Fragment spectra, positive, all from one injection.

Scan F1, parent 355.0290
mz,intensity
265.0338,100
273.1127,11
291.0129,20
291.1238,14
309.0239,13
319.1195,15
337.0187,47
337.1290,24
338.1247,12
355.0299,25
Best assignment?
Mass differences fit H2O to 337.0187, CH2O2 to 309.0239, CH2O2 + H2O to 291.0129. Formula candidates: C14H11O11+ (score 0.79, explains 33%); C14H16BrN2O4+ (score 0.20, explains 56%). If C14H11O11+: fragment formulas: 337.0187 C14H9O10+, 309.0239 C13H9O9+, 291.0129 C13H7O8+, 265.0338 C12H9O7+. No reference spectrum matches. RT 237 s.

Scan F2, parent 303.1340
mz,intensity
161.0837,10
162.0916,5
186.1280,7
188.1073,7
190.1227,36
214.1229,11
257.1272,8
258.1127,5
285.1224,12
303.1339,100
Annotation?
C16H19N2O4+; most likely C16H18N2O4 as [M+H]+. No structure assigned. Confidence 0.83. RT 267 s.
Peak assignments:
  m/z 161.0837 C10H11NO+•
  m/z 162.0916 C10H12NO+
  m/z 186.1280 C13H16N+
  m/z 188.1073 C12H14NO+
  m/z 190.1227 C12H16NO+
  m/z 214.1229 C14H16NO+ (loss of C2H3NO3)
  m/z 258.1127 C15H16NO3+ (loss of CH3NO)
  m/z 303.1339 precursor
Possible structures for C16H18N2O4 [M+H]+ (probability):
  CCC1=CC2(CC)C3C(=O)NC(=O)C3C1C1C(=O)NC(=O)C12: 0.14
  something else: 0.86

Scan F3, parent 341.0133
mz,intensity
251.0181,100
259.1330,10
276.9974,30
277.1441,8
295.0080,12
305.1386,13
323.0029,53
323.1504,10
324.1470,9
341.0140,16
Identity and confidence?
Best ion formula, uncertain: C13H14BrN2O4+. Confidence 0.51. RT 272 s.
Peak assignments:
  m/z 251.0181 C11H12BrN2+ (loss of C2H2O4)
  m/z 276.9974 C12H10BrN2O+ (loss of CH2O2 + H2O)
  m/z 295.0080 C12H12BrN2O2+ (loss of CH2O2)
  m/z 323.0029 C13H12BrN2O3+ (loss of H2O)
  m/z 341.0140 precursor

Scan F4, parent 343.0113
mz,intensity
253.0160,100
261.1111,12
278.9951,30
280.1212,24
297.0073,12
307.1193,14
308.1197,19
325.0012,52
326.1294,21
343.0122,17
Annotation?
Mass differences fit H2O to 325.0012, CH2O2 + H2O to 278.9951. Formula candidates: C13H14Cl2NaO5+ (score 0.13, explains 39%). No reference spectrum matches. RT 273 s.

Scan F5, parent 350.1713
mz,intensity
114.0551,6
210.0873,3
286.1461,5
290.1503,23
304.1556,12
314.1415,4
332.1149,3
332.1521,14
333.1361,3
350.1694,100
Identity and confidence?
Mass differences fit C2H4O2 to 290.1503. Fragments with one fitting formula: 114.0551 C5H8NO2+. No confident formula. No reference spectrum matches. RT 281 s.

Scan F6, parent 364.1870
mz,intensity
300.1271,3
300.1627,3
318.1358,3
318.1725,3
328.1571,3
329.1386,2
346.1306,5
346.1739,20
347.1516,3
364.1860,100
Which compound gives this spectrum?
No confident formula. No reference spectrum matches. RT 291 s.

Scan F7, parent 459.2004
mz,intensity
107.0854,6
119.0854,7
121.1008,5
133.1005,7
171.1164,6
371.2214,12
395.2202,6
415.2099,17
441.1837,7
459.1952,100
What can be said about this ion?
Mass differences fit CO2 to 415.2099. Fragments with one fitting formula: 171.1164 C13H15+, 121.1008 C9H13+, 119.0854 C9H11+, 107.0854 C8H11+. No confident formula. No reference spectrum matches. RT 479 s.

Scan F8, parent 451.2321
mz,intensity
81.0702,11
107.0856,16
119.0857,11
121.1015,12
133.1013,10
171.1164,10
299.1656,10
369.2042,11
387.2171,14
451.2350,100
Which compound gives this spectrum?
Best ion formula, uncertain: C24H35O8+. Confidence 0.59. RT 496 s.
Peak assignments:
  m/z 81.0702 C6H9+
  m/z 107.0856 C8H11+
  m/z 119.0857 C9H11+
  m/z 121.1015 C9H13+
  m/z 133.1013 C10H13+
  m/z 171.1164 C13H15+
  m/z 387.2171 C23H31O5+ (loss of CH2O2 + H2O)
  m/z 451.2350 precursor

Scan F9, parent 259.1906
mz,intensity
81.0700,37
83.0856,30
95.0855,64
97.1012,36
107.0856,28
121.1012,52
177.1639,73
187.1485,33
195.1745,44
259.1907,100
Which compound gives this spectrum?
[M+H]+ of C14H26O4; probably Tetradecanedioic acid, O=C(O)CCCCCCCCCCCCC(=O)O or a near isomer. Class: Fatty Acyls. Confidence 0.70. RT 560 s.
Peak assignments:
  m/z 81.0700 C6H9+
  m/z 83.0856 C6H11+
  m/z 95.0855 C7H11+
  m/z 97.1012 C7H13+
  m/z 107.0856 C8H11+
  m/z 121.1012 C9H13+
  m/z 177.1639 C13H21+ (loss of CH6O4)
  m/z 187.1485 C14H19+ (loss of H8O4)
  m/z 195.1745 C13H23O+ (loss of CH2O2 + H2O)
  m/z 259.1907 precursor
Possible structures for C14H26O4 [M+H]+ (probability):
  Tetradecanedioic acid, O=C(O)CCCCCCCCCCCCC(=O)O: 0.70
  something else: 0.30

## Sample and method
Source given for the study: environmental samples
MS platform: Q Exactive
Preparation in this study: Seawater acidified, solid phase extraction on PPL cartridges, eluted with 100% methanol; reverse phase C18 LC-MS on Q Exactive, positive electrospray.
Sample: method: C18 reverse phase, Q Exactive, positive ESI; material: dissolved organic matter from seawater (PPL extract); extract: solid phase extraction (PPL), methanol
Project: Lab ETNP 2017 and 2018
